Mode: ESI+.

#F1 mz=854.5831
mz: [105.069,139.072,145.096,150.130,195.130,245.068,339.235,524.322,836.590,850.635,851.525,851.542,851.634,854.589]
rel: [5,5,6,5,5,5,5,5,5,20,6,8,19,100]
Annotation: Tentative composition C43H84NO15+. This spectrum alone may not be enough to confirm it. Retention time: 431 s.

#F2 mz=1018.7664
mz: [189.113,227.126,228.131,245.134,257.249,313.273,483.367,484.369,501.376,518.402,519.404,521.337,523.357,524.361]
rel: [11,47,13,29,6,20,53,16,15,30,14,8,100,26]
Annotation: Ion formula C56H108NO14+; adduct and structure open. Likely class: Glycerolipids. This ion alone may not settle the call. Retention time: 471 s.
Assigned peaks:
- 189.113 = C9H17O4+
- 227.126 = C12H19O4+
- 245.134 = C12H21O5+
- 257.249 = C16H33O2+
- 313.273 = C19H37O3+
- 483.367 = C28H51O6+
- 501.376 = C28H53O7+

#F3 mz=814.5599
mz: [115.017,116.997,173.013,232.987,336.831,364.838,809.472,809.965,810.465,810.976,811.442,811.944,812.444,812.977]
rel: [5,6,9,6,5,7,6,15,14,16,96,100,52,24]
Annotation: Tentative composition C42H82NNaO10P+. This ion alone may not settle the call. Much of the strong signal is not assigned to this ion. Retention time: 566 s.

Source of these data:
Sample origin: Homo sapiens
Acquired on: maXis
Preparation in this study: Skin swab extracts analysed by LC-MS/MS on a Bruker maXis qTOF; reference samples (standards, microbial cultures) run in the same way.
Material: skin swab
Data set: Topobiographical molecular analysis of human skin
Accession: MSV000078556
